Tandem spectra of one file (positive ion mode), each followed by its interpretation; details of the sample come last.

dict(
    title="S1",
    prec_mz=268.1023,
    peaks=[(135.0288,7,"C5H3N4O+"),(136.0609,100,"C5H6N5+"),(137.0435,66,"C5H5N4O+"),(138.0516,5),(152.0547,89,"C5H6N5O+"),(153.0425,17),(184.0181,4)]
)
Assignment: [M+H]+ of C10H13N5O4; probably Adenosine, Nc1ncnc2c1ncn2C1OC(CO)C(O)C1O or a near isomer. RT = 0.4 min.
Possible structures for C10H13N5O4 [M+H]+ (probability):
  Adenosine, Nc1ncnc2c1ncn2C1OC(CO)C(O)C1O, p=0.39
  none of these, p=0.61

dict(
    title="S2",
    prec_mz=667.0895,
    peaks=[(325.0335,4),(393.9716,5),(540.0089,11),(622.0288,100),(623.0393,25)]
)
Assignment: Neutral losses: C2H7N to 622.0288. No formula scored well. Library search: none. RT = 1.9 min

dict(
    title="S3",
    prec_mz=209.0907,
    peaks=[(103.0529,28,"C8H7+"),(120.0792,100,"C8H10N+ loss of C2H3NO3"),(121.0830,8),(164.0160,18),(192.0119,8)]
)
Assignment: Ion formula probably C10H13N2O3+. Another ion of the same compound would help confirm this. RT = 2.5 min

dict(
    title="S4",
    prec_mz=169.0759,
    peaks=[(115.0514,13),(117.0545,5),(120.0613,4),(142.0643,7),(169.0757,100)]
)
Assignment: C11H9N2+; most likely C11H8N2 as [M+H]+. No structure assigned. RT = 2.7 min

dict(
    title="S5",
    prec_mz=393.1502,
    peaks=[(120.0765,8,"C3H10N3O2+"),(149.0244,20),(189.0809,11),(204.0808,7),(216.0842,100,"C9H14NO5+"),(217.0932,18),(229.0700,11),(229.0910,8,"C8H13N4O4+"),(230.0985,18),(240.0885,44),(241.0853,15),(246.1011,13),(258.0993,9),(268.0773,25),(269.0813,8),(272.1118,8),(286.0850,13),(300.1088,87,"C14H14N5O3+ loss of C2H7NO3")]
)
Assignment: [M+H]+ of C16H20N6O6; best candidate, uncertain: COC(=O)NC(C(=O)OC)C(O)Cc1c(C)nc2n(C)c3nc[nH]c3c(=O)n12. RT = 2.8 min.
Possible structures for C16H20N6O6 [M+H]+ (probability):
  COC(=O)NC(C(=O)OC)C(O)Cc1c(C)nc2n(C)c3nc[nH]c3c(=O)n12, p=0.62
  COC(=O)NC(CC(O)c1c(C)nc2n(C)c3nc[nH]c3c(=O)n12)C(=O)OC (in silico), p=0.03
  none of these, p=0.35

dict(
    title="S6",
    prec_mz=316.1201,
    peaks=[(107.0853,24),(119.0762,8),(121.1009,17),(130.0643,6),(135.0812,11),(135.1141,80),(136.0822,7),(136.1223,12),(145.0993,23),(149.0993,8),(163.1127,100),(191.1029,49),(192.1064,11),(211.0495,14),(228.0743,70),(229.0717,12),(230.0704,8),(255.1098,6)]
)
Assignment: Ion formula probably C14H22NO5S+. Another ion of the same compound would help confirm this. RT = 2.8 min

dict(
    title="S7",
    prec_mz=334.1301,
    peaks=[(107.0847,15,"C8H11+"),(119.0844,4,"C9H11+"),(121.0612,6),(121.1003,12,"C9H13+"),(135.0789,5,"C9H11O+"),(135.1148,65,"C10H15+"),(136.1186,8),(145.1006,22,"C11H13+"),(163.1102,100,"C11H15O+"),(164.1150,12),(191.1056,75,"C12H15O2+"),(192.1086,11)]
)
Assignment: Ion formula probably C14H24NO6S+. RT = 2.9 min

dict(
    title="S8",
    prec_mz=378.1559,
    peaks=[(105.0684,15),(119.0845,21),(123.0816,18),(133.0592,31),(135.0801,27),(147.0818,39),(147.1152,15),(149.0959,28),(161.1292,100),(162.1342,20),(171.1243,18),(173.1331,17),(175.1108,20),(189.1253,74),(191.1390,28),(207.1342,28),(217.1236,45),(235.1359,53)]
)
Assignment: No formula scored well. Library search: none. RT = 3.0 min

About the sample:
Source given for the study: animalia
Mass spectrometer: maXis
Preparation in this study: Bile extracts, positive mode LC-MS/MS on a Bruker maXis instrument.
Material: bile
Method: positive mode LC-MS/MS, maXis
Study: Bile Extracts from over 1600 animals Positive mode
Keywords: Bile Acids, Animals, Bile Salts
